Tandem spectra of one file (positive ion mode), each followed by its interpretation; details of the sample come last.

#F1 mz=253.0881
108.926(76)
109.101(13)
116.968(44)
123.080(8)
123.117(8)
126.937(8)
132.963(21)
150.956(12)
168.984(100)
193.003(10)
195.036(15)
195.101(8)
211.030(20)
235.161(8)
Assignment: Small ions: 123.117 C9H15+, 109.101 C8H13+. It comes off at 77.2 min.

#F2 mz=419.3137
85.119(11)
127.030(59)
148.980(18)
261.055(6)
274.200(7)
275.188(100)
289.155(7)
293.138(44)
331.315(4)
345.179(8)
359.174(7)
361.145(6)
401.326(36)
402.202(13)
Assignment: Best ion formula, uncertain: C26H43O4+. This scan alone may not settle the call. Much of the strong signal is not assigned to this ion. It comes off at 76.2 min.

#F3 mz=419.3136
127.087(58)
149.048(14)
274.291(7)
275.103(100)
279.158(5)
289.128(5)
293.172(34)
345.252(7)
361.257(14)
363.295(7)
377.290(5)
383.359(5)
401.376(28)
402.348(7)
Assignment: Composition C26H43O4+; not identified further. This scan alone may not settle the call. Much of the strong signal is not assigned to this ion. It comes off at 77.3 min.

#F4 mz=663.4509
439.203(13) (C26H32O4P+)
495.265(100) (C30H40O4P+)
551.328(66) (C34H48O4P+)
607.390(17) (C38H56O4P+ loss of C4H8)
Assignment: [M+H]+ of C42H63O4P, probably Tris(2,4-di-tert-butylphenyl)phosphate, CC(C)(C)c1ccc(OP(=O)(Oc2ccc(C(C)(C)C)cc2C(C)(C)C)Oc2ccc(C(C)(C)C)cc2C(C)(C)C)c(C(C)(C)C)c1. Likely class: Organic phosphoric acids and derivatives. (p = 0.80). It comes off at 75.8 min.
Chance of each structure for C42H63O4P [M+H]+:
Tris(2,4-di-tert-butylphenyl)phosphate, CC(C)(C)c1ccc(OP(=O)(Oc2ccc(C(C)(C)C)cc2C(C)(C)C)Oc2ccc(C(C)(C)C)cc2C(C)(C)C)c(C(C)(C)C)c1 80%
tris(3,5-ditert-butylphenyl) phosphate, CC(C)(C)c1cc(OP(=O)(Oc2cc(C(C)(C)C)cc(C(C)(C)C)c2)Oc2cc(C(C)(C)C)cc(C(C)(C)C)c2)cc(C(C)(C)C)c1 4%
other 16%

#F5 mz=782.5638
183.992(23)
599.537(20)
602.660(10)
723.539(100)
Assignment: Best ion formula, uncertain: C42H82NNaO8P+. This scan alone may not settle the call. It comes off at 76.0 min.

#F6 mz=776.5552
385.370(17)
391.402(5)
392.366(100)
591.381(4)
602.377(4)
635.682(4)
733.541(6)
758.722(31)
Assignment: Composition C45H79NO7P+; not identified further. This scan alone may not settle the call. It comes off at 76.6 min.

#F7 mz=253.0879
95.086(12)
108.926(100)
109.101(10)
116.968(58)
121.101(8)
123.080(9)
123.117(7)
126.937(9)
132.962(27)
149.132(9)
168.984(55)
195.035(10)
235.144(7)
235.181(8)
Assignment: Small ions: 149.132 C11H17+, 123.117 C9H15+, 123.080 C8H11O+, 121.101 C9H13+, 109.101 C8H13+, 95.086 C7H11+. It comes off at 76.0 min.

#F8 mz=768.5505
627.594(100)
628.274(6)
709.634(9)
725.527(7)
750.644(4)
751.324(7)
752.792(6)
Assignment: Best ion formula, uncertain: C43H79NO8P+. (p = 0.71). It comes off at 76.5 min.

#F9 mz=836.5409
184.076(8) (C12H10NO+)
508.365(3)
552.321(7)
651.569(100) (C44H75O3+)
695.675(5)
777.748(7)
818.922(6)
819.953(4)
Assignment: Best ion formula, uncertain: C46H79NO10P+. (p = 0.58). It comes off at 76.2 min.

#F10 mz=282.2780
95.085(11) (C7H11+)
97.101(17) (C7H13+)
100.076(8) (C5H10NO+)
109.101(9) (C8H13+)
111.117(11) (C8H15+)
114.091(13) (C6H12NO+)
121.101(9) (C9H13+)
128.107(9) (C7H14NO+)
135.117(13) (C10H15+)
149.132(12) (C11H17+)
163.148(8)
247.242(38) (C18H31+ loss of H2O + NH3)
265.252(33) (C18H33O+ loss of NH3)
282.279(100) (precursor)
Assignment: Tentatively the lipid FA 18:1 amide (C18H35NO, [M+H]+). (p = 0.50). It comes off at 77.2 min.

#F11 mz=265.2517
95.085(22) (C7H11+)
97.101(22) (C7H13+)
109.101(17) (C8H13+)
111.080(8) (C7H11O+)
111.117(12) (C8H15+)
121.101(12) (C9H13+)
123.117(9) (C9H15+)
135.117(16) (C10H15+)
149.132(11) (C11H17+)
222.976(35)
223.978(31)
224.979(18)
247.242(23) (C18H31+ loss of H2O)
265.251(100) (precursor)
Assignment: Composition C18H33O+; not identified further. (p = 1.00). It comes off at 76.2 min.

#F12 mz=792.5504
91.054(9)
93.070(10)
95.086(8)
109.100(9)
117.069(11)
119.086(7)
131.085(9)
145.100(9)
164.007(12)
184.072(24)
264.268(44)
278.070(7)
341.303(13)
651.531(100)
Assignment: Composition C45H79NO8P+; not identified further. It comes off at 77.5 min.

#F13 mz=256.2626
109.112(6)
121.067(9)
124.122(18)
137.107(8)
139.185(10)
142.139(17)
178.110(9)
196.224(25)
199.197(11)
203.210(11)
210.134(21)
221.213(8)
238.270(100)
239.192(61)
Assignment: Best ion formula, uncertain: C16H34NO+. It comes off at 77.4 min.

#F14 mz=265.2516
95.085(20) (C7H11+)
97.101(22) (C7H13+)
109.101(18) (C8H13+)
111.080(8) (C7H11O+)
111.117(9) (C8H15+)
121.101(11) (C9H13+)
123.117(8) (C9H15+)
135.117(14) (C10H15+)
149.132(12) (C11H17+)
222.976(39)
223.977(33)
224.978(20)
247.241(23) (C18H31+ loss of H2O)
265.251(100) (precursor)
Assignment: Composition C18H33O+; not identified further. Likely class: Fatty Acyls. (p = 1.00). It comes off at 77.3 min.

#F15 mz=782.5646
183.984(18)
599.601(14) (C41H77NO+•)
602.754(4)
723.515(100)
764.589(3)
Assignment: Tentatively the lipid PC 34:1 (C42H82NO8P, [M+Na]+). This scan alone may not settle the call. (p = 0.50). It comes off at 77.2 min.

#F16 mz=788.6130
183.991(100) (C7H5O4P+•)
647.643(9)
728.206(4)
745.623(7)
771.163(7)
Assignment: Best ion formula, uncertain: C44H87NO8P+. (p = 0.71). It comes off at 77.0 min.

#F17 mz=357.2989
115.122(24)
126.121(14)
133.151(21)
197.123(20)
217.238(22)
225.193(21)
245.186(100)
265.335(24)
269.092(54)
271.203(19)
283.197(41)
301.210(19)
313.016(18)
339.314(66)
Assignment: Composition C21H41O4+; not identified further. This scan alone may not settle the call. Much of the strong signal is not assigned to this ion. It comes off at 77.0 min.

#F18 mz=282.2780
95.085(11) (C7H11+)
97.101(17) (C7H13+)
100.076(7) (C5H10NO+)
109.101(9) (C8H13+)
111.117(11) (C8H15+)
114.091(12) (C6H12NO+)
121.101(8) (C9H13+)
128.107(10) (C7H14NO+)
135.117(13) (C10H15+)
149.132(12) (C11H17+)
163.148(8)
247.242(38) (C18H31+ loss of H2O + NH3)
265.252(31) (C18H33O+ loss of NH3)
282.279(100) (precursor)
Assignment: Tentatively the lipid FA 18:1 amide (C18H35NO, [M+H]+). (p = 0.50). It comes off at 76.1 min.

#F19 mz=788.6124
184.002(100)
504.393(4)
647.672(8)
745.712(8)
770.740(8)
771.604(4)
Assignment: Best ion formula, uncertain: C44H87NO8P+. This scan alone may not settle the call. It comes off at 75.9 min.

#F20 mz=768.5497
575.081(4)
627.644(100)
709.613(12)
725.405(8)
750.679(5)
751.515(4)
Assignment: Best ion formula, uncertain: C43H79NO8P+. This scan alone may not settle the call. Much of the strong signal is not assigned to this ion. It comes off at 77.6 min.

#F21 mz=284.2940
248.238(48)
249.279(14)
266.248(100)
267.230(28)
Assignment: Best ion formula, uncertain: C18H38NO+. It comes off at 77.4 min.

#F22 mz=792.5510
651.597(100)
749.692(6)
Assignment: Best ion formula, uncertain: C45H79NO8P+. It comes off at 76.4 min.

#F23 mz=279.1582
95.086(46) (C7H11+)
109.101(36) (C8H13+)
121.102(22) (C9H13+)
123.080(18) (C8H11O+)
123.117(29) (C9H15+)
137.096(20) (C9H13O+)
139.111(15) (C9H15O+)
147.116(20) (C11H15+)
149.023(100) (C8H5O3+)
200.113(17)
243.210(16)
261.219(30)
261.256(22)
262.224(17)
Assignment: Likely formula C16H22O4 ([M+H]+, ion C16H23O4+). (p = 0.93). It comes off at 76.5 min.
Chance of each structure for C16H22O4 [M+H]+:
Dibutyl phthalate, CCCCOC(=O)c1ccccc1C(=O)OCCCC 20%
Diisobutyl phthalate, CC(C)COC(=O)c1ccccc1C(=O)OCC(C)C 11%
MEHP, CCCCC(CC)COC(=O)c1ccccc1C(=O)O 6%
Octyl hydrogen phthalate, CCCCCCCCOC(=O)c1ccccc1C(=O)O 4%
other 59%

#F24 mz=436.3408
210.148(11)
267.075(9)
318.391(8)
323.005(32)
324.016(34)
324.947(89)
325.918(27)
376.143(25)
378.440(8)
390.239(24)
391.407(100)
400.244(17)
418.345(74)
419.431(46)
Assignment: Best ion formula, uncertain: C26H46NO4+. Much of the strong signal is not assigned to this ion. It comes off at 76.9 min.

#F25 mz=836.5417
184.030(11)
487.212(5)
508.397(6)
552.285(10)
616.443(3)
651.596(100) (C44H77NO2+•)
662.744(3)
695.601(4)
738.679(9)
749.573(13)
776.699(7)
777.609(12)
818.621(8)
819.467(7)
Assignment: Tentatively the lipid PS 40:6 (C46H78NO10P, [M+H]+). This scan alone may not settle the call. (p = 0.69). It comes off at 77.3 min.

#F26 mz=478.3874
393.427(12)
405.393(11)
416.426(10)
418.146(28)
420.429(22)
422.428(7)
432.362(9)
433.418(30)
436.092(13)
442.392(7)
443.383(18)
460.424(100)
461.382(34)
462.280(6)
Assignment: Best ion formula, uncertain: C29H52NO4+. Much of the strong signal is not assigned to this ion. It comes off at 77.1 min.

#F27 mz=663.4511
439.202(14) (C26H32O4P+)
495.264(100) (C30H40O4P+)
551.328(65) (C34H48O4P+)
607.390(17) (C38H56O4P+ loss of C4H8)
Assignment: [M+H]+ of C42H63O4P, probably Tris(2,4-di-tert-butylphenyl)phosphate, CC(C)(C)c1ccc(OP(=O)(Oc2ccc(C(C)(C)C)cc2C(C)(C)C)Oc2ccc(C(C)(C)C)cc2C(C)(C)C)c(C(C)(C)C)c1. Likely class: Organic phosphoric acids and derivatives. (p = 0.80). It comes off at 76.9 min.
Chance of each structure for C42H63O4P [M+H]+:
Tris(2,4-di-tert-butylphenyl)phosphate, CC(C)(C)c1ccc(OP(=O)(Oc2ccc(C(C)(C)C)cc2C(C)(C)C)Oc2ccc(C(C)(C)C)cc2C(C)(C)C)c(C(C)(C)C)c1 80%
tris(3,5-ditert-butylphenyl) phosphate, CC(C)(C)c1cc(OP(=O)(Oc2cc(C(C)(C)C)cc(C(C)(C)C)c2)Oc2cc(C(C)(C)C)cc(C(C)(C)C)c2)cc(C(C)(C)C)c1 4%
other 16%

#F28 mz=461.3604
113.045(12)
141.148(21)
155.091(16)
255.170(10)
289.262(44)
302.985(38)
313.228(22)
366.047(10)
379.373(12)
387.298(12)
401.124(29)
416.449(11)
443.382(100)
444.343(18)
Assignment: Composition C29H49O4+; not identified further. This scan alone may not settle the call. It comes off at 76.6 min.

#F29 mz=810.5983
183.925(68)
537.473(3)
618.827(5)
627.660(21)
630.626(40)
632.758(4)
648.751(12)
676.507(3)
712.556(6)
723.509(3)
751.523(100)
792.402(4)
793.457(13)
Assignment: Composition C46H85NO8P+; not identified further. It comes off at 76.9 min.

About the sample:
Organism: Mus musculus
Mass spectrometer: LTQ Orbitrap Velos
Sample: time: 4 days; treatment: West Nile virus E218A mutant; method: LC-MS/MS lipidomics, positive mode, C18 150 mm; strain: C57BL/6J; material: brain cortex; extract: MPLEx chloroform/methanol, lipid phase
Project: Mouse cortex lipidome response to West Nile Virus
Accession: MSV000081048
